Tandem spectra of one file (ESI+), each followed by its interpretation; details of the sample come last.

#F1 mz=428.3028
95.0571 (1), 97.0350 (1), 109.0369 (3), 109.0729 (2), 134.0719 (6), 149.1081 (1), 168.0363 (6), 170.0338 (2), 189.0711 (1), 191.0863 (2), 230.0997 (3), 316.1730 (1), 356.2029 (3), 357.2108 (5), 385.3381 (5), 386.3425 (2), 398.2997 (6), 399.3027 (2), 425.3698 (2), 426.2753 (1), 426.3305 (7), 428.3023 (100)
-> No confident formula. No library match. Retention 426 s.

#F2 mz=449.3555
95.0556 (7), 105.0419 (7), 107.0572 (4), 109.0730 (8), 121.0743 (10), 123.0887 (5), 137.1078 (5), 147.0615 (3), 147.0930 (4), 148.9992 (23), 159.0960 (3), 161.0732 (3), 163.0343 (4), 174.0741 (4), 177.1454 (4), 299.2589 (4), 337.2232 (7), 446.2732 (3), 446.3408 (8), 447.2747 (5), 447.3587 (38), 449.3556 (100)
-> By mass alone: 137.1078 C8H13N2+. No confident formula. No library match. Retention 414 s.

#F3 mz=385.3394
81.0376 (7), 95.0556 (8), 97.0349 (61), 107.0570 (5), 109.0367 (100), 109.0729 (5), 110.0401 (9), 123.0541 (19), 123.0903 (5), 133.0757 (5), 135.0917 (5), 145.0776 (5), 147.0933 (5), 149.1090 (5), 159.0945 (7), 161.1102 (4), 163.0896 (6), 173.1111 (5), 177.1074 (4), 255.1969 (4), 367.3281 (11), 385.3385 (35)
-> Mass differences fit H2O to 367.3281. By mass alone: 135.0917 C8H11N2+. No confident formula. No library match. Retention 425 s.

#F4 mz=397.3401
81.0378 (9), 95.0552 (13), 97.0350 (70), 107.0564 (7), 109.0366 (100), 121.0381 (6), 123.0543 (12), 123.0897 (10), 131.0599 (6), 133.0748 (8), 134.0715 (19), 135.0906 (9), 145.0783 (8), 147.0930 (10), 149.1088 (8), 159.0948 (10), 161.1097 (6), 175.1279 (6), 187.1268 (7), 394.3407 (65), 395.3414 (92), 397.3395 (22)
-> By mass alone: 134.0715 C7H8N3+, 131.0599 C8H7N2+. No confident formula. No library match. Retention 410 s.

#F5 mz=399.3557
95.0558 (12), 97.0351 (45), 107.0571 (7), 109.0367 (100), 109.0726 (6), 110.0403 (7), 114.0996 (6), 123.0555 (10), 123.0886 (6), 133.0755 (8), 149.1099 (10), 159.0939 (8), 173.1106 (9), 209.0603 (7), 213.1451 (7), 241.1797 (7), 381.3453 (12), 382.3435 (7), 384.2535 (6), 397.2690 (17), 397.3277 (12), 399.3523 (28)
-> Mass differences fit H2O to 381.3453. By mass alone: 133.0755 C8H9N2+, 123.0555 C6H7N2O+. No confident formula. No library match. Retention 443 s.

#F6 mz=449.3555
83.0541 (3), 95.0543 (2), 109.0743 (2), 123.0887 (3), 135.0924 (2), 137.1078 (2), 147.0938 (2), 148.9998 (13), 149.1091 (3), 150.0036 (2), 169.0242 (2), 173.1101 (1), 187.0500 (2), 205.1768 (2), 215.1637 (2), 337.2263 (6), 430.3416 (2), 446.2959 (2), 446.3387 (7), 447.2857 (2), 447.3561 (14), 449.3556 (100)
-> By mass alone: 169.0242 C6H5N2O4+, 137.1078 C8H13N2+. No confident formula. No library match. Retention 412 s.

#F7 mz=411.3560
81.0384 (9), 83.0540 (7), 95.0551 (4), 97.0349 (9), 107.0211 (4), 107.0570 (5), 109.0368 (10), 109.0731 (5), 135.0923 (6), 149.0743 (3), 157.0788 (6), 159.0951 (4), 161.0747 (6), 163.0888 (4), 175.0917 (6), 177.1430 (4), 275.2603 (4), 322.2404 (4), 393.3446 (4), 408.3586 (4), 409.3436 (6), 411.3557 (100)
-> Mass differences fit H2O to 393.3446. By mass alone: 135.0923 C8H11N2+. No confident formula. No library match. Retention 439 s.

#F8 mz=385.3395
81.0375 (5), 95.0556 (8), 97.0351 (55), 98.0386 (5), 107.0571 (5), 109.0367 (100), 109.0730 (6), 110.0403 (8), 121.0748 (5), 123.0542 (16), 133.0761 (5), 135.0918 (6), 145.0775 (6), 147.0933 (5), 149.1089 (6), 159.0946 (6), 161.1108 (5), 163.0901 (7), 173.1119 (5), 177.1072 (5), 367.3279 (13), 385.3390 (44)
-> Mass differences fit H2O to 367.3279. By mass alone: 135.0918 C8H11N2+, 133.0761 C8H9N2+. No confident formula. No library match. Retention 422 s.

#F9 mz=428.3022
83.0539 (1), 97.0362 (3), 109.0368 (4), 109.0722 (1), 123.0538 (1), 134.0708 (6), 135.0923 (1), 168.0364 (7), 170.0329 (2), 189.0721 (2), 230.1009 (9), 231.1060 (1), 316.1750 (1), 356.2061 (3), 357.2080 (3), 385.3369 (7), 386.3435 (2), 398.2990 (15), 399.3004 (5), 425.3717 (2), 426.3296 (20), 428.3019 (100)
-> By mass alone: 135.0923 C8H11N2+, 134.0708 C7H8N3+. No confident formula. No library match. Retention 429 s.

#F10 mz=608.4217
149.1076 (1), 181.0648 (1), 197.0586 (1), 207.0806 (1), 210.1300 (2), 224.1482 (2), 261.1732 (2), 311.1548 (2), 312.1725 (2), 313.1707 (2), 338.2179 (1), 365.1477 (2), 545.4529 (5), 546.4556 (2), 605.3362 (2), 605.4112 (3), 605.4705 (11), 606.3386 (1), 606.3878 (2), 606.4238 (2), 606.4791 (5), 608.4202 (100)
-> By mass alone: 149.1076 C9H13N2+. No confident formula. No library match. Retention 452 s.

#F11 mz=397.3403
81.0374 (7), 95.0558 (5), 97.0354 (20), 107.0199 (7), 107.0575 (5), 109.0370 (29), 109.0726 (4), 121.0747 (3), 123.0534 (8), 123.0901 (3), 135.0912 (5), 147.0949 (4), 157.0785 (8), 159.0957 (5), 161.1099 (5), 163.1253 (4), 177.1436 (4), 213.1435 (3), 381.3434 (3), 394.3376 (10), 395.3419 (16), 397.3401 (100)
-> By mass alone: 135.0912 C8H11N2+. No confident formula. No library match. Retention 433 s.

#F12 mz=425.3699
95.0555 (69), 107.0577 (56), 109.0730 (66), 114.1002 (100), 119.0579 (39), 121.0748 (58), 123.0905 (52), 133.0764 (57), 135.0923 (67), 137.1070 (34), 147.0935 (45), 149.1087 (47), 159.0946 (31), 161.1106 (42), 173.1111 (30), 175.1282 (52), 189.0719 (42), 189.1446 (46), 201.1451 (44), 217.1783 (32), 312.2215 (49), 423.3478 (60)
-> By mass alone: 137.1070 C8H13N2+, 135.0923 C8H11N2+, 133.0764 C8H9N2+. No confident formula. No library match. Retention 416 s.

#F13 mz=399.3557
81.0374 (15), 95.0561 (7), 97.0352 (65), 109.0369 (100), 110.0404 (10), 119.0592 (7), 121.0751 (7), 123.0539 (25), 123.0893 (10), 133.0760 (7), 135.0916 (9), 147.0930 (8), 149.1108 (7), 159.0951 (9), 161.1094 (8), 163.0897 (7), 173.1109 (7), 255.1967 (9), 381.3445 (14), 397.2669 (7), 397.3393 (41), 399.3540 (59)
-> Mass differences fit H2O to 381.3445. By mass alone: 135.0916 C8H11N2+, 133.0760 C8H9N2+. No confident formula. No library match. Retention 436 s.

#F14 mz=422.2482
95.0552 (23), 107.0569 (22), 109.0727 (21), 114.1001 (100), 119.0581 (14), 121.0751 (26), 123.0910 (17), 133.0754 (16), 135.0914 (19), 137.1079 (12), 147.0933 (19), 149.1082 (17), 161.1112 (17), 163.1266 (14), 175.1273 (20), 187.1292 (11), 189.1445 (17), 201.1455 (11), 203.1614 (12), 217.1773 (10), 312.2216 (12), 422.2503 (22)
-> By mass alone: 137.1079 C8H13N2+, 135.0914 C8H11N2+, 133.0754 C8H9N2+. No confident formula. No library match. Retention 416 s.

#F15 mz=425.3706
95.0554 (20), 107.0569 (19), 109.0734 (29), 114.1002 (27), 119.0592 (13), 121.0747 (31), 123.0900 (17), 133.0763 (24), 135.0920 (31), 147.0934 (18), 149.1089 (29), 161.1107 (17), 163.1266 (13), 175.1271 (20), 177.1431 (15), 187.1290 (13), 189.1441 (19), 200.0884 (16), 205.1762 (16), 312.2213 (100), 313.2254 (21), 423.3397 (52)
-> By mass alone: 135.0920 C8H11N2+, 133.0763 C8H9N2+. No confident formula. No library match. Retention 414 s.

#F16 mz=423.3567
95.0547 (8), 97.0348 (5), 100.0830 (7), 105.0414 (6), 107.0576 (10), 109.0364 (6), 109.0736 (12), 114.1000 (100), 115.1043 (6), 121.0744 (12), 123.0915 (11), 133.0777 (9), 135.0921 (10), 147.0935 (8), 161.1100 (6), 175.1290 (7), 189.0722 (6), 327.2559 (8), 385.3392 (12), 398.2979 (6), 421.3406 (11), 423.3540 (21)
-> By mass alone: 135.0921 C8H11N2+, 123.0915 C7H11N2+. No confident formula. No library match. Retention 422 s.

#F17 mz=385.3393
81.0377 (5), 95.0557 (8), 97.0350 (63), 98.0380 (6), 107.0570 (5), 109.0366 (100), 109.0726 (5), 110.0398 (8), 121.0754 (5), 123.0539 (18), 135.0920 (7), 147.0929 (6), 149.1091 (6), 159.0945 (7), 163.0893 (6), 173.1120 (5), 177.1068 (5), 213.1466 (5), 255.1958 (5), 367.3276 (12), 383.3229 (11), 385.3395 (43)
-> Mass differences fit H2O to 367.3276. By mass alone: 135.0920 C8H11N2+, 121.0754 C7H9N2+. No confident formula. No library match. Retention 419 s.

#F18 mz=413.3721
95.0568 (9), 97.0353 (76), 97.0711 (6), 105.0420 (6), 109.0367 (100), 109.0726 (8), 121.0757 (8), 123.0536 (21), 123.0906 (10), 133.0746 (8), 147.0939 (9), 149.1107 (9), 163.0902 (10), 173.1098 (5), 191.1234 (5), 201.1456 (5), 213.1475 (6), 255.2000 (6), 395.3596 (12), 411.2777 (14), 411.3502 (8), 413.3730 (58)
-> Mass differences fit H2O to 395.3596. By mass alone: 121.0757 C7H9N2+. No confident formula. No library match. Retention 457 s.

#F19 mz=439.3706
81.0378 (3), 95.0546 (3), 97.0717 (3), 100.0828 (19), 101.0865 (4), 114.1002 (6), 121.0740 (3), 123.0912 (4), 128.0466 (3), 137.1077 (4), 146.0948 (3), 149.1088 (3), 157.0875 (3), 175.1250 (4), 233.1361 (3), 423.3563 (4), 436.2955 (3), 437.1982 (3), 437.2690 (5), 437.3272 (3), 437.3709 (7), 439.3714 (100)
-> By mass alone: 137.1077 C8H13N2+, 123.0912 C7H11N2+. No confident formula. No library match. Retention 411 s.

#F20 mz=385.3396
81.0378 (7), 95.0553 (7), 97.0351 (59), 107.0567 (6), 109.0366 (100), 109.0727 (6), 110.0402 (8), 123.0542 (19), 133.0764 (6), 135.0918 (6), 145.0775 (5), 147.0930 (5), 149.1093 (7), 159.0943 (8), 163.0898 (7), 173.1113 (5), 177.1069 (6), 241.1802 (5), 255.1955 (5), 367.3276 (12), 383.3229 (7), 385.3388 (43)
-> Mass differences fit H2O to 367.3276. By mass alone: 135.0918 C8H11N2+, 133.0764 C8H9N2+. No confident formula. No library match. Retention 420 s.

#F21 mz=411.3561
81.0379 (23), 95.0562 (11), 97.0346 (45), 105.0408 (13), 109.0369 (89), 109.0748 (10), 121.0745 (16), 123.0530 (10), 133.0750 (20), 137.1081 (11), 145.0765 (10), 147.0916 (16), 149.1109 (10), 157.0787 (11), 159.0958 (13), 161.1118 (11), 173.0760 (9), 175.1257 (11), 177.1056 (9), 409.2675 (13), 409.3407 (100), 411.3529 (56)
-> By mass alone: 147.0916 C9H11N2+, 145.0765 C9H9N2+. No confident formula. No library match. Retention 426 s.

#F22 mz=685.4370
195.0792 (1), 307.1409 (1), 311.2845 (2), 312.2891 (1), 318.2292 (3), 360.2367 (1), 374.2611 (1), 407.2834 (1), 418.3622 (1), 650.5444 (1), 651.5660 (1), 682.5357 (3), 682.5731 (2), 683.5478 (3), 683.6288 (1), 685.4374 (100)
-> Best ion formula, uncertain: C42H63NaO4P+. Another ion of the same compound would help confirm this. Retention 472 s.

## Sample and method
Species: Lyngbya sp.
Instrument: impact HD
Study design: Crude extracts of field-collected -cultured Moorena bouillonii and related Lyngbya cyanobacteria from many tropical sites were profiled by LC-MS/MS for molecular networking. Samples include QC and analysis blanks; sites include shrimp-associated and non-associated collections.
Shrimp association: shrimp
Material: cyanobacterial biomass
Setting: Papua New Guinea
Extract: dichloromethane-methanol (2:1)
Latitude and longitude as deposited: 10.26 S, 150.77 E
Study: Moorena bouillonii extracts
Repository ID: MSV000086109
